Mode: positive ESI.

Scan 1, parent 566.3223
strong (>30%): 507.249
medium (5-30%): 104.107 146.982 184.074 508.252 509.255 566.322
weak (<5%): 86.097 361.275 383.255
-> Likely the lipid LPC 20:4 (C28H50NO7P, [M+Na]+). Observed at 6.8 min.
Annotated peaks: 566.322 C28H50NNaO7P+ (precursor); 507.249 C25H41NaO7P+ loss of C3H9N; 146.982 C2H5NaO4P+; 104.107 C5H14NO+

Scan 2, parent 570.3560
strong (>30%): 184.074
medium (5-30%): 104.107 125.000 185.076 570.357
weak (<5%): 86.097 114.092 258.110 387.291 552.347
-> Likely the lipid LPC 22:5 (C30H52NO7P, [M+H]+). Observed at 7.0 min.
Annotated peaks: 570.357 C30H53NO7P+ (precursor); 387.291 C25H39O3+ loss of C5H14NO4P; 184.074 C5H15NO4P+; 125.000 C2H6O4P+; 104.107 C5H14NO+

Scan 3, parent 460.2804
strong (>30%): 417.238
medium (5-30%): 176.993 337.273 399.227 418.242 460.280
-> A weak lead: LPE O-16:1, C21H44NO6P, [M+Na]+. Observed at 7.2 min.
Annotated peaks: 460.280 C21H44NNaO6P+ (precursor); 417.238 C19H39NaO6P+ loss of C2H5N; 399.227 C19H37NaO5P+ loss of C2H7NO; 337.273 C19H38NaO3+ loss of C2H6NO3P; 176.993 C3H7NaO5P+

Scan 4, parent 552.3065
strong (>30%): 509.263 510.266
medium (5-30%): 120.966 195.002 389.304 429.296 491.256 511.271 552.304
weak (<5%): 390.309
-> A weak lead: LPE 22:4, C27H48NO7P, [M+Na]+. Observed at 7.2 min.
Annotated peaks: 552.304 C27H48NNaO7P+ (precursor); 509.263 C25H43NaO7P+ loss of C2H5N; 491.256 C25H41NaO6P+ loss of C2H7NO; 389.304 C23H42NaO3+ loss of C4H6NO4P; 195.002 C3H9NaO6P+

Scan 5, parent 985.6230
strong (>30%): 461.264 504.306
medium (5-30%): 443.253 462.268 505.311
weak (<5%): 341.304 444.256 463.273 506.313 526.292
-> Best ion formula, uncertain: C46H96N2NaO14P2+. Observed at 7.6 min.
Annotated peaks: 504.306 C23H48NNaO7P+

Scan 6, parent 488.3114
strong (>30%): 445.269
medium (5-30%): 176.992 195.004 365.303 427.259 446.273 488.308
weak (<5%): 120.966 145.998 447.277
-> Likely the lipid LPE O-18:1 (C23H48NO6P, [M+Na]+). Observed at 7.8 min.
Annotated peaks: 488.308 C23H48NNaO6P+ (precursor); 445.269 C21H43NaO6P+ loss of C2H5N; 427.259 C21H41NaO5P+ loss of C2H7NO; 365.303 C21H42NaO3+ loss of C2H6NO3P; 195.004 C3H9NaO6P+; 176.992 C3H7NaO5P+; 145.998 C2H6NNaO3P+

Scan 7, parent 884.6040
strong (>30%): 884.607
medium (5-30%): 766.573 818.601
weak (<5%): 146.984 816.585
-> Ion formula C46H87NNaO13+; adduct and structure open. This ion alone may not settle the call. Observed at 10.1 min.

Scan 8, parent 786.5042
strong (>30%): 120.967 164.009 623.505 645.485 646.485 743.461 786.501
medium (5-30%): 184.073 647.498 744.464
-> Ion formula C43H74NNaO8P+; adduct and structure open. Likely class: Glycerophospholipids. Observed at 13.1 min.
Annotated peaks: 786.501 C43H74NNaO8P+ (precursor); 743.461 C41H69NaO8P+ loss of C2H5N; 646.485 C42H64NO4+ loss of CH10NaO4P; 164.009 C2H8NNaO4P+

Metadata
Source given for the study: food metagenome
Acquired on: maXis
Preparation in this study: Ethanol-water (19:1) extraction using FoodOmics protocol; sulfadimethoxine internal standard; C18 reverse-phase UHPLC; Bruker maXis Impact HD, ESI positive, MS and MS/MS.
Sample metadata: strain: Kroger brand; material: ground meat; method: C18 RP-UHPLC, positive ESI, maXis Impact; extract: ethanol-water (19:1)
Data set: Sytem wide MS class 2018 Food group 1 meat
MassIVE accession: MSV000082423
